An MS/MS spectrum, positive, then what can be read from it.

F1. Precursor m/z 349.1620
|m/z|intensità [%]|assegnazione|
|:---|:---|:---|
|349.1624|100|C17H26NaO6+ precursor|
|227.1255|32|C10H20NaO4+|
|105.0335|11|C7H5O+|
|163.0754|7|C10H11O2+|
|169.0838|5|C7H14NaO3+|
|185.0785|4|C7H14NaO4+|
|187.0939|4|C7H16NaO4+|
|210.1101|3||
|228.1291|3||
|268.1518|3||
|129.0523|2|C4H10NaO3+|
|123.0803|2|C8H11O+|
|109.0648|2|C7H9O+|
|226.1247|2||
|170.0789|1||
|113.0597|1||
|101.0597|1||
|203.0891|1||
ID: Likely formula C17H26O6 ([M+Na]+, ion C17H26NaO6+). Retention 7.5 min.
Candidates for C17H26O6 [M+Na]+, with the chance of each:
  COCCOCCOCCOC(C)COC(=O)c1ccccc1 (in silico) 0.11
  none of these 0.89

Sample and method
Sample origin: Mus musculus
Mass spectrometer: Q Exactive
Study design: Primary mouse neuronal cultures were fractionated by C18 reversed-phase chromatography and the collected fractions analysed by untargeted LC-MS/MS.
Method: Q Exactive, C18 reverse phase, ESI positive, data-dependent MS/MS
Extract: methanol-water (1:1), C18 fractions
Material: primary neuronal culture
Dataset: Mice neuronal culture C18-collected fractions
Keywords: Mice neuronal cultures
Accession: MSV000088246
